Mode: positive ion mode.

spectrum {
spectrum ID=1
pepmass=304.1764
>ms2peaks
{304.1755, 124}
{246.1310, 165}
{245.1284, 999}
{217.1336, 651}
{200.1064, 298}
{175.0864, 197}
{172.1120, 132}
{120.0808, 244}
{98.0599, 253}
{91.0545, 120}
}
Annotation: Likely N=C(N)NCCCC1NC(=O)C(Cc2ccccc2)NC1=O or a close isomer (C15H21N5O2, [M+H]+). Class: Carboxylic acids and derivatives. Confidence 0.79. tR 1.0 min.
Ranked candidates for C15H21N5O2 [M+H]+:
N=C(N)NCCCC1NC(=O)C(Cc2ccccc2)NC1=O 0.79
none of these 0.21
Assigned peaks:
91.0545: C7H7+
98.0599: C5H8NO+
120.0808: C8H10N+ loss of C7H12N4O2
172.1120: C12H14N+ loss of C3H8N4O2
175.0864: C10H11N2O+ loss of C5H11N3O
200.1064: C13H14NO+ loss of C2H8N4O
217.1336: C13H17N2O+ loss of C2H5N3O
245.1284: C14H17N2O2+ loss of CH5N3
304.1755: C15H22N5O2+ precursor

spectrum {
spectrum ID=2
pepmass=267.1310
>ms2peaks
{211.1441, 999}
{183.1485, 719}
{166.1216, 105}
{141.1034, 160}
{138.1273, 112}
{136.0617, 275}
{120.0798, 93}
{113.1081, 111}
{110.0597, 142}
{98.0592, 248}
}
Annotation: Fragments with one fitting formula: 138.1273 C9H16N+, 113.1081 C6H13N2+. tR 1.0 min.

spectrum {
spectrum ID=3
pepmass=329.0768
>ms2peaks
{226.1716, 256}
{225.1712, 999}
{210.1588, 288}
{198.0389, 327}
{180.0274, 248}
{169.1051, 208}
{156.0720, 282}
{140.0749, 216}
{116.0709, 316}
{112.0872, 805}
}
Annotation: Fragments with one fitting formula: 116.0709 C5H10NO2+. tR 1.1 min.

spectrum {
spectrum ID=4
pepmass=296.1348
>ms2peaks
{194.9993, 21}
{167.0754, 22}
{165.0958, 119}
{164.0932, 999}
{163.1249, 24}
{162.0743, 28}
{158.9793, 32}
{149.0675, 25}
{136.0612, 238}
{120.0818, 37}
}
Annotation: Likely n6-ethyladenosine, CCNc1ncnc2c1ncn2C1OC(CO)C(O)C1O or a close isomer (C12H17N5O4, [M+H]+). Class: Purine nucleosides. Confidence 0.71. tR 1.2 min.
Ranked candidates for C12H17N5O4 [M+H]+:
n6-ethyladenosine, CCNc1ncnc2c1ncn2C1OC(CO)C(O)C1O 0.48
none of these 0.52
Assigned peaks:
164.0932: C7H10N5+ loss of C5H8O4

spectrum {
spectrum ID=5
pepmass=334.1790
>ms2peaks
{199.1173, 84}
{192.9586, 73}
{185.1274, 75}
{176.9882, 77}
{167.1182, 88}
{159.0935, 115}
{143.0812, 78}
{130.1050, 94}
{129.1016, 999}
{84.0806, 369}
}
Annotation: Ion formula probably C14H28N3O4S+. Confidence 0.55. tR 1.3 min.
Assigned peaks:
84.0806: C5H10N+
129.1016: C6H13N2O+
143.0812: C6H11N2O2+ loss of C8H17NO2S
167.1182: C9H15N2O+ loss of C5H13NO3S
185.1274: C9H17N2O2+ loss of C5H11NO2S

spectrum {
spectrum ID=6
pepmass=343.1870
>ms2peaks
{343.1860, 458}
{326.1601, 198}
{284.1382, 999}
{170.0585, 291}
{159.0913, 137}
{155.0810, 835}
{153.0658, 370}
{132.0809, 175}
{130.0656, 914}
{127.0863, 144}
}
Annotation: [M+H]+ of C17H22N6O2; a weak lead is NC(N)=NCCCC1NC(=O)C(Cc2c[nH]c3ccccc23)NC1=O or something close to it. Class: Indoles and derivatives. Confidence 0.52. tR 1.3 min.
Ranked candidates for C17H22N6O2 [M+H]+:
NC(N)=NCCCC1NC(=O)C(Cc2c[nH]c3ccccc23)NC1=O 0.52
none of these 0.48
Assigned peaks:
127.0863: C6H11N2O+
130.0656: C9H8N+
132.0809: C9H10N+
153.0658: C7H9N2O2+ loss of C10H14N4
155.0810: C7H11N2O2+ loss of C10H12N4
159.0913: C10H11N2+ loss of C7H12N4O2
170.0585: C9H6N4+•
284.1382: C16H18N3O2+ loss of CH5N3
326.1601: C17H20N5O2+ loss of NH3
343.1860: C17H23N6O2+ precursor

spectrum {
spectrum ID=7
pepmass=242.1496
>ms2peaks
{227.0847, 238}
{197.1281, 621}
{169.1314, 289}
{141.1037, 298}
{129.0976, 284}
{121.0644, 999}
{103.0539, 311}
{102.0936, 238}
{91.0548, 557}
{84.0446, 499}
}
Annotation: Precursor loses CH3NO to 197.1281. Fragments with one fitting formula: 103.0539 C8H7+, 91.0548 C7H7+, 84.0446 C4H6NO+. Possible markers: 91.0548 (benzyl or tropylium), 84.0446 (glutamate or glutamine fragment). Ranked ion formulas (unconfirmed): C11H20N3O3+ (48% of fragment height). tR 1.4 min.

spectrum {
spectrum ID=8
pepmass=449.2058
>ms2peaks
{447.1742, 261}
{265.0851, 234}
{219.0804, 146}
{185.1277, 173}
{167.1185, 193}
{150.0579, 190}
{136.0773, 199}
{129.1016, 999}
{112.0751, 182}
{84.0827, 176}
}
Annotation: C18H33N4O7S+; most likely C18H32N4O7S as [M+H]+. No structure assigned. Confidence 0.74. tR 1.4 min.
Assigned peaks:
112.0751: C6H10NO+
129.1016: C6H13N2O+
150.0579: C5H12NO2S+
167.1185: C9H15N2O+
185.1277: C9H17N2O2+
265.0851: C9H17N2O5S+ loss of C9H16N2O2

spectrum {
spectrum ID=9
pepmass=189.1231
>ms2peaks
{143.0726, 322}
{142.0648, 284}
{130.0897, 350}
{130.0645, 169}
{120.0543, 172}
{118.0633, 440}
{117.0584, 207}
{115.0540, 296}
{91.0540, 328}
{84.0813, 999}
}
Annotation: Tentatively N-alpha-acetyllysine, CC(=O)NC(CCCCN)C(=O)O (C8H16N2O3, [M+H]+). tR 1.4 min.

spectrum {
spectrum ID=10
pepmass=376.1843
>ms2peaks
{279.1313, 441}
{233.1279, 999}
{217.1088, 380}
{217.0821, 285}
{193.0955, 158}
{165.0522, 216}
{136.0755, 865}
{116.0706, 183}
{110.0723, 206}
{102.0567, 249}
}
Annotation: Fragments with one fitting formula: 116.0706 C5H10NO2+. tR 1.4 min.

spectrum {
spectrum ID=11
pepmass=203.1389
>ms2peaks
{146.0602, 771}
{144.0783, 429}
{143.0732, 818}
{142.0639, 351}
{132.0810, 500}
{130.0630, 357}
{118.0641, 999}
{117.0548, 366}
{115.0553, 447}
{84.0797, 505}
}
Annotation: [M+H]+ of C9H18N2O3; a weak lead is Ala-Leu, CC(C)CC(NC(=O)C(C)N)C(=O)O or something close to it. Much of the strong signal is not assigned to this ion. tR 1.4 min.

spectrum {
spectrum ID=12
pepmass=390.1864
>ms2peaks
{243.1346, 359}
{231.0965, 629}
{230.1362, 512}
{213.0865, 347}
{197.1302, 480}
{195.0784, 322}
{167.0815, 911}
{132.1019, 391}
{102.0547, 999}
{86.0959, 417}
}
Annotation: Ion formula probably C16H28N3O8+. Confidence 0.57. tR 1.5 min.
Ranked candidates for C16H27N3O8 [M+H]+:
Glu-Glu-Leu, CC(C)CC(NC(=O)C(CCC(=O)O)NC(=O)C(N)CCC(=O)O)C(=O)O 0.22
Glu-Glu-Ile, CCC(C)C(NC(=O)C(CCC(=O)O)NC(=O)C(N)CCC(=O)O)C(=O)O 0.14
Ile-Glu-Glu, CCC(C)C(N)C(=O)NC(CCC(=O)O)C(=O)NC(CCC(=O)O)C(=O)O 0.03
none of these 0.61
Assigned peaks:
86.0959: C5H12N+
102.0547: C4H8NO2+
132.1019: C6H14NO2+
167.0815: C8H11N2O2+
195.0784: C12H9N3+•
213.0865: C9H13N2O4+ loss of C7H15NO4
231.0965: C9H15N2O5+ loss of C7H13NO3
243.1346: C11H19N2O4+ loss of C5H9NO4

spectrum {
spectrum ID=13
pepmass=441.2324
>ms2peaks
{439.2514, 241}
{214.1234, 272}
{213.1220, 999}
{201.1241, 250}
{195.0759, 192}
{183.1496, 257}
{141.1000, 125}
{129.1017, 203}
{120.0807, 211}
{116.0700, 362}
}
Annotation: Fragments with one fitting formula: 120.0807 C8H10N+, 116.0700 C5H10NO2+. Possible markers: 120.0807 (phenylalanine immonium). tR 1.6 min.

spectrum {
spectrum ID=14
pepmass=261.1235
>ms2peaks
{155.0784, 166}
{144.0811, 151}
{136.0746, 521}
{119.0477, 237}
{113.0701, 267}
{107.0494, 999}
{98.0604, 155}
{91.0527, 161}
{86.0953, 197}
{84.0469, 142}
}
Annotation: [M+H]+ of C14H16N2O3; a weak lead is cyclo(tyrosyl-prolyl), O=C1NC(Cc2ccc(O)cc2)C(=O)N2CCCC12 or something close to it. Class: Carboxylic acids and derivatives. Confidence 0.56. tR 1.6 min.
Ranked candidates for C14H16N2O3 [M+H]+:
cyclo(tyrosyl-prolyl), O=C1NC(Cc2ccc(O)cc2)C(=O)N2CCCC12 0.56
none of these 0.44
Assigned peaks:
98.0604: C5H8NO+ loss of C9H9NO2
107.0494: C7H7O+ loss of C7H10N2O2
113.0701: C5H9N2O+ loss of C9H8O2
136.0746: C8H10NO+ loss of C6H7NO2
144.0811: C10H10N+ loss of C4H7NO3

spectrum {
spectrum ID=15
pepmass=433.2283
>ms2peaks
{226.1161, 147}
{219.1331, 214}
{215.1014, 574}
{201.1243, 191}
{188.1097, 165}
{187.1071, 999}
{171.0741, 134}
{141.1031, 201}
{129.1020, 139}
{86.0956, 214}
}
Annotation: Fragments with one fitting formula: 86.0956 C5H12N+. Possible markers: 86.0956 (leucine or isoleucine immonium). tR 1.7 min.

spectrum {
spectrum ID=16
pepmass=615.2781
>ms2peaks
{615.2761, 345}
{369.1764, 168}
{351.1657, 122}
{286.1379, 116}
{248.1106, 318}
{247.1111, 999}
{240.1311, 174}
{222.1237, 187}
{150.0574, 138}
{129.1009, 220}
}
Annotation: Unknown. tR 1.7 min.

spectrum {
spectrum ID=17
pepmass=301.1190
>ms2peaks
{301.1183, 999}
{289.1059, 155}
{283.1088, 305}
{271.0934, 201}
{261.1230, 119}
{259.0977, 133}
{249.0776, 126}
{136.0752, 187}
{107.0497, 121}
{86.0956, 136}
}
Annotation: Precursor loses H2O to 283.1088. Fragments with one fitting formula: 107.0497 C7H7O+, 86.0956 C5H12N+. Possible markers: 86.0956 (leucine or isoleucine immonium). tR 1.8 min.

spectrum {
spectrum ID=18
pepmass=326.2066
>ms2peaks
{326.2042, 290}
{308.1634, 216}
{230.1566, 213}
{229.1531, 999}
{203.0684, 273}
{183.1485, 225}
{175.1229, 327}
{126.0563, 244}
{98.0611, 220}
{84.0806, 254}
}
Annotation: Ion formula probably C16H28N3O4+. A better scan would help confirm this. tR 1.9 min.

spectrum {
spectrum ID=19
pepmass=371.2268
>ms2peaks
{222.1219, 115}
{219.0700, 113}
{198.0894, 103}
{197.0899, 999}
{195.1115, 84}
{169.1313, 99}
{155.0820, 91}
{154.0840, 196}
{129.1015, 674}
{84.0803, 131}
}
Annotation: Fragments with one fitting formula: 84.0803 C5H10N+. tR 2.0 min.

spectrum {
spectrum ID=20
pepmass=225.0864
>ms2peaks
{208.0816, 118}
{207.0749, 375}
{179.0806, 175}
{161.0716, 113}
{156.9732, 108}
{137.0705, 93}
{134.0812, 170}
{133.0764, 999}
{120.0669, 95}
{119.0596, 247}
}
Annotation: C10H13N2O4+; most likely C10H12N2O4 as [M+H]+. No structure assigned. Confidence 0.82. tR 2.1 min.
Ranked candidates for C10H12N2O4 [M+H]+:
3-[5-(2-carboxyethyl)pyrazin-2-yl]propanoic acid, O=C(O)CCc1cnc(CCC(=O)O)cn1 0.40
none of these 0.60
Assigned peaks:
119.0596: C7H7N2+ loss of C3H6O4
133.0764: C8H9N2+ loss of C2H4O4
137.0705: C7H9N2O+ loss of C3H4O3
161.0716: C9H9N2O+ loss of CH2O2 + H2O
179.0806: C9H11N2O2+ loss of CH2O2

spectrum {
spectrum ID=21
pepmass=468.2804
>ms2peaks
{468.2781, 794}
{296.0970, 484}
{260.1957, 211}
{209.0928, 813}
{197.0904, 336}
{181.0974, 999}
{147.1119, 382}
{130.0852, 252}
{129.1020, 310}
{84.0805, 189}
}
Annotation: C22H38N5O6+; most likely C22H37N5O6 as [M+H]+. No structure assigned. Confidence 0.82. tR 2.1 min.
Ranked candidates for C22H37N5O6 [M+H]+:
CC(C)CC(NC(=O)C1CCCN1C(=O)C1CCC(=O)N1)C(=O)NC(CCCCN)C(=O)O (in silico) 0.13
CCC(C)C(NC(=O)C1CCCN1C(=O)C1CCC(=O)N1)C(=O)NC(CCCCN)C(=O)O (in silico) 0.05
none of these 0.82
Assigned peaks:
84.0805: C5H10N+
129.1020: C6H13N2O+
147.1119: C6H15N2O2+
181.0974: C9H13N2O2+
209.0928: C10H13N2O3+
260.1957: C12H26N3O3+
296.0970: C11H14N5O5+ loss of C11H24O
468.2781: C22H38N5O6+ precursor

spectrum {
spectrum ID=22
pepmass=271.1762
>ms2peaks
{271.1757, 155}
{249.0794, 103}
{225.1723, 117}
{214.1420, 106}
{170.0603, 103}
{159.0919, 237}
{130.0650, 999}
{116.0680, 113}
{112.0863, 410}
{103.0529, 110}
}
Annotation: Fragments with one fitting formula: 112.0863 C5H10N3+. Ranked ion formulas (unconfirmed): C12H23N4O3+ (53% of fragment height). tR 2.1 min.

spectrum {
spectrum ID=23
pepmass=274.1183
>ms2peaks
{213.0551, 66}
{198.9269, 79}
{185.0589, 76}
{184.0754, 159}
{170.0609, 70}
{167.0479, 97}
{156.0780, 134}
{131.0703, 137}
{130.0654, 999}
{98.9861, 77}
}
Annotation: C14H16N3O3+; most likely C14H15N3O3 as [M+H]+. No structure assigned. Confidence 0.76. tR 2.2 min.
Assigned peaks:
130.0654: C9H8N+ loss of C5H8N2O3
170.0609: C11H8NO+ loss of C3H8N2O2
184.0754: C12H10NO+ loss of C2H6N2O2
185.0589: C12H9O2+ loss of C2H7N3O
213.0551: C13H9O3+ loss of CH7N3

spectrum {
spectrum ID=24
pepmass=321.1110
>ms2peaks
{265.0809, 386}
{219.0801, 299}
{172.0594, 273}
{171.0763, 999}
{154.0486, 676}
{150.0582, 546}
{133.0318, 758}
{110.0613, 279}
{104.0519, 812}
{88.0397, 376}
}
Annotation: C12H21N2O6S+; most likely C12H20N2O6S as [M+H]+. No structure assigned. Confidence 0.82. tR 2.2 min.
Ranked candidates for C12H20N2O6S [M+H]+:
CCC(=O)NC(CC(=O)O)C(=O)NC(CCSC)C(=O)O (in silico) 0.09
CCC(=O)NC(CCSC)C(=O)NC(CC(=O)O)C(=O)O (in silico) 0.03
none of these 0.88
Assigned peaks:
88.0397: C3H6NO2+
104.0519: C4H10NS+
133.0318: C5H9O2S+ loss of C7H12N2O4
150.0582: C5H12NO2S+ loss of C7H9NO4
171.0763: C7H11N2O3+ loss of C5H10O3S
172.0594: C7H10NO4+ loss of C5H11NO2S
219.0801: C8H15N2O3S+ loss of C4H6O3

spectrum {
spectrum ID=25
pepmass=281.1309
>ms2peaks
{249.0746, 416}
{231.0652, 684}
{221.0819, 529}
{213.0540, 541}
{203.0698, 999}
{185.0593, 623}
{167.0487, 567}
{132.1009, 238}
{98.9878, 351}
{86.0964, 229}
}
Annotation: Fragments with one fitting formula: 86.0964 C5H12N+. Possible markers: 86.0964 (leucine or isoleucine immonium). tR 2.2 min.

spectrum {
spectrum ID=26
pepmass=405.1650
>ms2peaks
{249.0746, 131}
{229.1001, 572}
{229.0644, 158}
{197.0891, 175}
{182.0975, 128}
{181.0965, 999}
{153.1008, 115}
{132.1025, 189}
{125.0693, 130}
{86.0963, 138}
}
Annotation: Fragments with one fitting formula: 132.1025 C6H14NO2+, 86.0963 C5H12N+. tR 2.2 min.

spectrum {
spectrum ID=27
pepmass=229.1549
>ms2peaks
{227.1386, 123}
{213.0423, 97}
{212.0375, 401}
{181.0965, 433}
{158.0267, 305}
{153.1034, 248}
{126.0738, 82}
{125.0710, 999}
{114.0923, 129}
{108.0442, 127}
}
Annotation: Ion formula probably C11H21N2O3+. A better scan would help confirm this. Confidence 0.76. tR 2.3 min.
Assigned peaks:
108.0442: C6H6NO+ loss of C5H15NO2
125.0710: C6H9N2O+ loss of C5H12O2
181.0965: C9H13N2O2+ loss of C2H8O

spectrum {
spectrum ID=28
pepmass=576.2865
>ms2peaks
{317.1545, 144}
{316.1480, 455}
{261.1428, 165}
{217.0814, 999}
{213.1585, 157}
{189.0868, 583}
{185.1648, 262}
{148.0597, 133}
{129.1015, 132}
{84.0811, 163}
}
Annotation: C24H42N5O11+; most likely C24H41N5O11 as [M+H]+. No structure assigned. Confidence 0.74. tR 2.4 min.
Ranked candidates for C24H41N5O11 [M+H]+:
CC(C)CC(NC(=O)C(NC(=O)C(NC(=O)C(N)CC(=O)O)C(C)O)C(C)C)C(=O)NC(CCC(=O)O)C(=O)O 0.18
none of these 0.82
Assigned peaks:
84.0811: C5H10N+
129.1015: C6H13N2O+
148.0597: C5H10NO4+
185.1648: C10H21N2O+
189.0868: C7H13N2O4+
217.0814: C8H13N2O5+
317.1545: C10H25N2O9+

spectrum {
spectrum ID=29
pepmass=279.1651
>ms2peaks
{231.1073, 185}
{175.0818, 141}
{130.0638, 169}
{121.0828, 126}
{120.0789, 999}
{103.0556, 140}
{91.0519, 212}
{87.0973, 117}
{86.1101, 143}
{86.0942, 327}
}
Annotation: No annotation. tR 3.6 min.

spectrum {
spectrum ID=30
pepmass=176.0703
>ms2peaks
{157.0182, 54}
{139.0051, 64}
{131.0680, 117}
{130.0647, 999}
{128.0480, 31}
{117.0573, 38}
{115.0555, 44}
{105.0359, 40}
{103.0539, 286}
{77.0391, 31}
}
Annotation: C10H10NO2+; most likely C10H9NO2 as [M+H]+. No structure assigned. A better scan would help confirm this. Confidence 0.82. tR 3.7 min.
Ranked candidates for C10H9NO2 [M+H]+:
Indole-3-acetic acid, O=C(O)Cc1c[nH]c2ccccc12 0.23
5-Hydroxyindoleacetaldehyde, O=CCc1c[nH]c2ccc(O)cc12 0.03
none of these 0.74
Assigned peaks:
103.0539: C8H7+ loss of C2H3NO2
130.0647: C9H8N+ loss of CH2O2

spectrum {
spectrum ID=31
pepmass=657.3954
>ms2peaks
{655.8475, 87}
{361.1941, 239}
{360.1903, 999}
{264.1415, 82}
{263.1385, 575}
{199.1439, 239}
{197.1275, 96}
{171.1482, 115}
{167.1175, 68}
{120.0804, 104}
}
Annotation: [M+H]+ of C34H52N6O7; a weak lead is CC(C)C(N)C(=O)NC(C(=O)NC(C(=O)N1CCCC1C(=O)N1CCCC1C(=O)NC(Cc1ccccc1)C(=O)O)C(C)C)C(C)C or something close to it. Class: Polypeptides. Confidence 0.69. tR 3.8 min.
Ranked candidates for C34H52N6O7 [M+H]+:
CC(C)C(N)C(=O)NC(C(=O)NC(C(=O)N1CCCC1C(=O)N1CCCC1C(=O)NC(Cc1ccccc1)C(=O)O)C(C)C)C(C)C 0.69
none of these 0.31
Assigned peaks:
120.0804: C8H10N+
167.1175: C9H15N2O+
171.1482: C9H19N2O+
197.1275: C10H17N2O2+
199.1439: C10H19N2O2+
263.1385: C14H19N2O3+
360.1903: C19H26N3O4+

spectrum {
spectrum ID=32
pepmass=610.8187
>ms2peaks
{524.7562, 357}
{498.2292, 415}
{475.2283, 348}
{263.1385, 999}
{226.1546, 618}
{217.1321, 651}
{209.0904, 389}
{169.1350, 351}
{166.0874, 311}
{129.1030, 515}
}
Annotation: Fragments with one fitting formula: 129.1030 C6H13N2O+. tR 3.8 min.

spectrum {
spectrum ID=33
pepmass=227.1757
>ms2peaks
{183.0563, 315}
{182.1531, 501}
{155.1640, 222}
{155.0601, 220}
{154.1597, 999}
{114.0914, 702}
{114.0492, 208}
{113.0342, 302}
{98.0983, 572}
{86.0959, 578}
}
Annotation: Ion formula probably C12H23N2O2+. Much of the strong signal is not assigned to this ion. tR 3.9 min.

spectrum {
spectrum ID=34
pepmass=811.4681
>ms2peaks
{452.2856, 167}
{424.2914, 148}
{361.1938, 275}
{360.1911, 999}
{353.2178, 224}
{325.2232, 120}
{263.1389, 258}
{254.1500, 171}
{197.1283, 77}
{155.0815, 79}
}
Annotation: Ion formula probably C41H63N8O9+. Confidence 0.76. tR 4.0 min.
Assigned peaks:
155.0815: C7H11N2O2+
197.1283: C10H17N2O2+
254.1500: C12H20N3O3+
263.1389: C14H19N2O3+

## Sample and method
Organisms in the study include: Staphylococcus aureus, Staphylococcus haemolyticus, Acinetobacter pittii, Pantoea conspicua
Instrument: maXis
Preparation in this study: 50% MeOH extraction of bacterial isolates; C18 reversed-phase UHPLC, Bruker maXis Impact QTOF, positive mode LC-MS/MS, 5 uL injection.
Study design: Bacterial isolates from the International Space Station were extracted with 50% methanol and profiled by C18 LC-MS/MS in positive mode. The study pairs metabolomic data with metagenomes of each isolate. Runs include isolate samples, solvent and resuspension buffer blanks.
Extract: 50% methanol
Method: C18 reversed phase, positive mode, maXis Impact
Project: Metabolome vs Metagenome Project
Keywords: Bacteria, ISS
Repository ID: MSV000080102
